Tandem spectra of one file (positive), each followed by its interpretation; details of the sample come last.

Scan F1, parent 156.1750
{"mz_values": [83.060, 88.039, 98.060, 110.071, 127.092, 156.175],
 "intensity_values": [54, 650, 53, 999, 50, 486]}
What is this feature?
The ion is C10H22N+. This scan alone may not settle the call. Much of the strong signal is not assigned to this ion. Eluted at 61 s.

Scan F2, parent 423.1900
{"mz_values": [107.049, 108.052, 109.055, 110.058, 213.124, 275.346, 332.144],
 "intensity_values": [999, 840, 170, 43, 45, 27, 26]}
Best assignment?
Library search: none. Ranked ion formulas (unconfirmed): C22H28N2NaO5+ 0.16. Small ions: 107.049 C7H7O+. Eluted at 100 s.

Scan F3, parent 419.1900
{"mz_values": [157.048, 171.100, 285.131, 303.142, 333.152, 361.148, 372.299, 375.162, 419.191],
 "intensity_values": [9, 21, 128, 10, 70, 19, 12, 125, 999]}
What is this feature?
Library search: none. Ranked ion formulas (unconfirmed): C17H32NaO10+ 0.43. Eluted at 117 s.

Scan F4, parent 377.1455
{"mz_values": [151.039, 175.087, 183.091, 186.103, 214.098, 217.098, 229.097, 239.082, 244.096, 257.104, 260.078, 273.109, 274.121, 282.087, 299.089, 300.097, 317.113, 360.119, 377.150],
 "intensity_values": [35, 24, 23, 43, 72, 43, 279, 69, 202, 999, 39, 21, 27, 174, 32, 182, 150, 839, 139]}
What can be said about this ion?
[M+H]+ of C17H20N4O6, probably Riboflavin, Cc1cc2nc3c(=O)[nH]c(=O)nc-3n(CC(O)C(O)C(O)CO)c2cc1C. Class: Pteridines and derivatives. Eluted at 153 s.
Chance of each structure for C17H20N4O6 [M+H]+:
  Riboflavin, Cc1cc2nc3c(=O)[nH]c(=O)nc-3n(CC(O)C(O)C(O)CO)c2cc1C, p=83%
  something else, p=17%
Fragment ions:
  m/z 360.119 C17H18N3O6+ (NH3 lost)
  m/z 317.113 C16H17N2O5+ (CH4N2O lost)
  m/z 300.097 C15H14N3O4+ (C2H7NO2 lost)
  m/z 282.087 C15H12N3O3+ (C2H9NO3 lost)
  m/z 257.104 C13H13N4O2+ (piece *Cn1c2nc(=O)[nH]c(=O)c-2nc2cc(C)c(C)cc21)
  m/z 239.082 C14H11N2O2+ (C3H10N2O4 lost)
  m/z 229.097 C13H13N2O2+ (C4H8N2O4 lost)
  m/z 217.098 C12H13N2O2+ (C5H8N2O4 lost)
  m/z 214.098 C12H12N3O+ (C5H9NO5 lost)
  m/z 186.103 C11H12N3+ (C6H9NO6 lost)

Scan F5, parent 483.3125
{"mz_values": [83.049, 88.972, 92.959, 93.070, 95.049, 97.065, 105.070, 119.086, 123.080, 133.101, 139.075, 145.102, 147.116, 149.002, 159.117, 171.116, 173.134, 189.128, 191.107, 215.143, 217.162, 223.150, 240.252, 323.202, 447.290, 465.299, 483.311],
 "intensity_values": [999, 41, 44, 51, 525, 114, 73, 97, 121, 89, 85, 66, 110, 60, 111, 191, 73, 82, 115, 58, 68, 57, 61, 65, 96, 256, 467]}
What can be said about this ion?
Best ion formula, uncertain: C30H43O5+. Class: Steroids and steroid derivatives. This scan alone may not settle the call. Eluted at 220 s.
Chance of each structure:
  Cucurbitacin R, CC(C)(O)CCC(=O)C(C)(O)C1C(O)CC2(C)C3CC=C4C(CC(O)C(=O)C4(C)C)C3(C)C(=O)CC12C as [M+H-2H2O]+, p=30%
  CC(C)C=CC(=O)C(C)(O)C1C(O)CC2(C)C3CC=C4C(CC(O)C(=O)C4(C)C)C3(C)C(=O)CC12C as [M+H-H2O]+, p=7%
  something else, p=63%
Fragment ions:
  m/z 483.311 precursor
  m/z 465.299 C30H41O4+ (H2O lost)
  m/z 447.290 C30H39O3+ (2 H2O lost)
  m/z 323.202 C22H27O2+ (C8H16O3 lost)
  m/z 215.143 C15H19O+
  m/z 191.107 C12H15O2+
  m/z 189.128 C13H17O+
  m/z 171.116 C13H15+
  m/z 159.117 C12H15+
  m/z 147.116 C11H15+
  m/z 145.102 C11H13+
  m/z 139.075 C8H11O2+
  m/z 133.101 C10H13+
  m/z 123.080 C8H11O+
  m/z 119.086 C9H11+
  m/z 105.070 C8H9+
  m/z 97.065 C6H9O+
  m/z 95.049 C6H7O+
  m/z 93.070 C7H9+
  m/z 83.049 C5H7O+

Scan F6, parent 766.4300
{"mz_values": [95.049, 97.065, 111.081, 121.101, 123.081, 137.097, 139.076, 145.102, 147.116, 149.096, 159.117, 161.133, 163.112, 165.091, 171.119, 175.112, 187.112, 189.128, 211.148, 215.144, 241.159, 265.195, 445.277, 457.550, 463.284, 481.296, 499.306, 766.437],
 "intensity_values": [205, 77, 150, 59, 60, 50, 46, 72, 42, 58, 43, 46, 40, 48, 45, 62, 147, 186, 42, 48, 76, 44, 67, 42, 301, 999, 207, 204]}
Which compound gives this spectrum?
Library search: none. Formula: undetermined. Small ions: 145.102 C11H13+, 137.097 C9H13O+, 123.081 C8H11O+, 121.101 C9H13+, 111.081 C7H11O+, 97.065 C6H9O+, 95.049 C6H7O+. Eluted at 223 s.

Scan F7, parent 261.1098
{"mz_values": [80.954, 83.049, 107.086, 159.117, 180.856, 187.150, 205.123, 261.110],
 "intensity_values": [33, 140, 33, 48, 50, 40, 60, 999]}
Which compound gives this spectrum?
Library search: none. Formula: undetermined. Small ions: 159.117 C12H15+, 107.086 C8H11+, 83.049 C5H7O+. Eluted at 226 s.

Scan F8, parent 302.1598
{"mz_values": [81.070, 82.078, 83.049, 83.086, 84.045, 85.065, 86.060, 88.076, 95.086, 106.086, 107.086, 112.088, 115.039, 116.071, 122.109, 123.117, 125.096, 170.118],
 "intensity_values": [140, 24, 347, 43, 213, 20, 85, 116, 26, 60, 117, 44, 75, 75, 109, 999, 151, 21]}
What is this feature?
Best ion formula, uncertain: C14H24NO6+. Eluted at 293 s.
Fragment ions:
  m/z 125.096 C8H13O+ (C6H11NO5 lost)
  m/z 123.117 C9H15+ (C5H9NO6 lost)
  m/z 116.071 C5H10NO2+ (C9H14O4 lost)
  m/z 115.039 C5H7O3+ (C9H17NO3 lost)
  m/z 107.086 C8H11+ (C6H13NO6 lost)
  m/z 106.086 C4H12NO2+ (C10H12O4 lost)
  m/z 88.076 C4H10NO+
  m/z 86.060 C4H8NO+
  m/z 84.045 C4H6NO+
  m/z 83.086 C6H11+
  m/z 83.049 C5H7O+
  m/z 81.070 C6H9+

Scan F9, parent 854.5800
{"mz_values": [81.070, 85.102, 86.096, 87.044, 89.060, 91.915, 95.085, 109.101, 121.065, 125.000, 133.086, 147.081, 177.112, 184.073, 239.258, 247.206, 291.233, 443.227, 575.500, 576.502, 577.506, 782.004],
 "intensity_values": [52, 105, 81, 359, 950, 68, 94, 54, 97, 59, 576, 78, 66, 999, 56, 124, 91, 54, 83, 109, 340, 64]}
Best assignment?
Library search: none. Formula: undetermined. Small ions: 133.086 C6H13O3+, 121.065 C8H9O+, 109.101 C8H13+, 95.085 C7H11+, 89.060 C4H9O2+, 87.044 C4H7O2+, 86.096 C5H12N+, 85.102 C6H13+, 81.070 C6H9+. Often a marker: 133.086 (polyethylene glycol unit), 89.060 (polyethylene glycol unit); isomers are possible. Eluted at 319 s.

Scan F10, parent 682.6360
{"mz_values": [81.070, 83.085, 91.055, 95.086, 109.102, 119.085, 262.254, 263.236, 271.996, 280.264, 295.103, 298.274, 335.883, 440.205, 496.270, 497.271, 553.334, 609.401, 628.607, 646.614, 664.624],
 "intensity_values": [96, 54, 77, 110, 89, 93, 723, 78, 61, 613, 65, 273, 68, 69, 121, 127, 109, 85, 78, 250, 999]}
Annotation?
Ion C42H84NO5+, likely [M+H]+ of C42H83NO5; structure open. Eluted at 449 s.
Fragment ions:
  m/z 664.624 C42H82NO4+ (H2O lost)
  m/z 646.614 C42H80NO3+ (2 H2O lost)
  m/z 298.274 C18H36NO2+
  m/z 280.264 C18H34NO+
  m/z 263.236 C18H31O+
  m/z 262.254 C18H32N+
  m/z 119.085 C9H11+
  m/z 109.102 C8H13+
  m/z 95.086 C7H11+
  m/z 91.055 C7H7+
  m/z 83.085 C6H11+
  m/z 81.070 C6H9+

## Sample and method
Sample origin: Cucumis melo
MS platform: Q Exactive
Time: 5 days
Material: root, middle section
Data set: bacterized roots
